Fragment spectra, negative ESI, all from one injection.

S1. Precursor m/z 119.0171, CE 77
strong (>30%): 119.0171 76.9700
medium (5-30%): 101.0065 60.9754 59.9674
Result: Ion formula probably C4H7O2S-. (p = 0.51). It comes off at 637 s.
Fragment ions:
60.9754: CHOS- loss of C3H6O
76.9700: CHO2S- loss of C3H6
101.0065: C4H5OS- loss of H2O
119.0171: precursor

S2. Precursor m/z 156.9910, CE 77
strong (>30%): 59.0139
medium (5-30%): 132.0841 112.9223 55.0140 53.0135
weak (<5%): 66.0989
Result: Neutral losses: H3PO4 to 59.0139. It comes off at 638 s.

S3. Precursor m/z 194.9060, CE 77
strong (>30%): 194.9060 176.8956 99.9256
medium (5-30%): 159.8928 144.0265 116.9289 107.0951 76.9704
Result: Reads as inorganic or metal-containing ion. (p = 0.80). It comes off at 638 s.

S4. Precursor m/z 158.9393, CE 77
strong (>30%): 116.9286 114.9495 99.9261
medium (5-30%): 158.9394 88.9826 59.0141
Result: Reads as inorganic or metal-containing ion. (p = 0.80). It comes off at 638 s.

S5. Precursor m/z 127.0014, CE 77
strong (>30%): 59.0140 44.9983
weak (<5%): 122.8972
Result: Likely salt cluster ion: C3H4O4Na-. This scan alone may not settle the call. (p = 0.95). It comes off at 639 s.

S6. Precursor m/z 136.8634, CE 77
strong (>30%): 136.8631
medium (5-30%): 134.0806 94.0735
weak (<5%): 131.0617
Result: Reads as inorganic or metal-containing ion. This scan alone may not settle the call. (p = 0.78) The spectrum may be mixed. It comes off at 639 s.

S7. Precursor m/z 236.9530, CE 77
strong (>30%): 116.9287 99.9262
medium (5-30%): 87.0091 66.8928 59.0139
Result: Reads as inorganic or metal-containing ion. This scan alone may not settle the call. (p = 0.78). It comes off at 640 s.

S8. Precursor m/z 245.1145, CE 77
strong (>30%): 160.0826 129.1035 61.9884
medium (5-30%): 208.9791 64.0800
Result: The ion is C10H17N2O5-. This scan alone may not settle the call. Much of the strong signal is not assigned to this ion. The spectrum may be mixed. It comes off at 641 s.

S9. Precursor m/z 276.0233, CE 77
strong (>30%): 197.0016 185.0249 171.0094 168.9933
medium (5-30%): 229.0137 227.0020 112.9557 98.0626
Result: Ranked ion formulas (unconfirmed): C14H8ClFNO2- (score 0.82, explains 50%). The first would be C14H9ClFNO2 as [M-H]-. It comes off at 641 s.

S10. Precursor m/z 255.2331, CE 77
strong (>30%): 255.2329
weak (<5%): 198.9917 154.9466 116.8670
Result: The ion is C16H31O2-. It comes off at 642 s.

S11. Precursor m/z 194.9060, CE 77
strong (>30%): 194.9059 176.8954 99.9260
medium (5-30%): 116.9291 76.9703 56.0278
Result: Reads as inorganic or metal-containing ion. (p = 0.80). It comes off at 642 s.

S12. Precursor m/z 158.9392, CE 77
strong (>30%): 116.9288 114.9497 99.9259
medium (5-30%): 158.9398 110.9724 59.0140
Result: Reads as metal adduct ion. (p = 0.82). It comes off at 642 s.

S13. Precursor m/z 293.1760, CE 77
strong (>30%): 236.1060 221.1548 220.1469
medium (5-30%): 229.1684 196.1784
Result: Ranked ion formulas (unconfirmed): C17H25O4- (score 0.88, explains 79%). The first would be C15H22O2 as [M+CH3COO]-. It comes off at 643 s.

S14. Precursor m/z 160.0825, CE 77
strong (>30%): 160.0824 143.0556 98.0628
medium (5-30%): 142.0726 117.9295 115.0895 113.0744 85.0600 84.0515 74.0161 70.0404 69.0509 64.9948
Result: Neutral losses: NH3 to 143.0556, H2O to 142.0726. It comes off at 643 s.

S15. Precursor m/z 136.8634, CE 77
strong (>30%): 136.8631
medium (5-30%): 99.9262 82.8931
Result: Reads as inorganic or metal-containing ion. This scan alone may not settle the call. (p = 0.78) The spectrum may be mixed. It comes off at 643 s.

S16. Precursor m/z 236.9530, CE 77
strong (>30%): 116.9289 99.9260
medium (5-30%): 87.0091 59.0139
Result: Reads as inorganic or metal-containing ion. This scan alone may not settle the call. (p = 0.78). It comes off at 644 s.

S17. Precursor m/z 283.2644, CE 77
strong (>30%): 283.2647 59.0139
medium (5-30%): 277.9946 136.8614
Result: Ion C18H35O2-, likely [M-H]- of C18H36O2; structure open. (p = 0.78). It comes off at 644 s.
Fragment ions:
59.0139: C2H3O2-
283.2647: precursor
Possible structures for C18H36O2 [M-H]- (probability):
Palmityl acetate, CCCCCCCCCCCCCCCCOC(C)=O: 0.34
other: 0.66

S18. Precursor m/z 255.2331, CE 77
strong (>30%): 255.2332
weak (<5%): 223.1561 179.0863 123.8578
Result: The ion is C16H31O2-. It comes off at 645 s.

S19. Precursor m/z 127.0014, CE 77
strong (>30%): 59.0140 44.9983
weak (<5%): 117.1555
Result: Likely salt cluster ion: C3H4O4Na-. This scan alone may not settle the call. (p = 0.95). It comes off at 646 s.

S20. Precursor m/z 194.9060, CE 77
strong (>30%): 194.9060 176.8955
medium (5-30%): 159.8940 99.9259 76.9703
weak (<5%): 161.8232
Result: Reads as inorganic or metal-containing ion. (p = 0.80). It comes off at 646 s.

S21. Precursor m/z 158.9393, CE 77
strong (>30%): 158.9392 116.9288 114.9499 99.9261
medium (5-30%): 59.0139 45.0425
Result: Reads as inorganic or metal-containing ion. (p = 0.80). It comes off at 646 s.

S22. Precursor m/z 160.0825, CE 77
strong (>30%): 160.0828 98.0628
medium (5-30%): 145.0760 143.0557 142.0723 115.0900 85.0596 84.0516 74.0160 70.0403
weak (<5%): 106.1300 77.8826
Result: Neutral losses: NH3 to 143.0557, H2O to 142.0723. It comes off at 646 s.

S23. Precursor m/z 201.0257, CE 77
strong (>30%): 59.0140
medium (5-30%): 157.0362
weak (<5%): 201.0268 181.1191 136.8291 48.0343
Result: Ranked ion formulas (unconfirmed): C5H13O4S2- (score 0.09, explains 58%). It comes off at 646 s.

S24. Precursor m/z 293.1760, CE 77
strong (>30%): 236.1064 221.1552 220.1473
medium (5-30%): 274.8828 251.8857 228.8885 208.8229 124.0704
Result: Ranked ion formulas (unconfirmed): C17H25O4- (score 0.87, explains 59%). It comes off at 646 s.

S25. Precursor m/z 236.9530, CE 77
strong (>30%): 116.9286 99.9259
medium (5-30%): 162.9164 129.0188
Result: Reads as metal adduct ion. (p = 0.53). It comes off at 648 s.

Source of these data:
MS platform: Thermo Orbitrap Exploris 240
Run type: pooled QC
Run details: material: Bacterial cells
Data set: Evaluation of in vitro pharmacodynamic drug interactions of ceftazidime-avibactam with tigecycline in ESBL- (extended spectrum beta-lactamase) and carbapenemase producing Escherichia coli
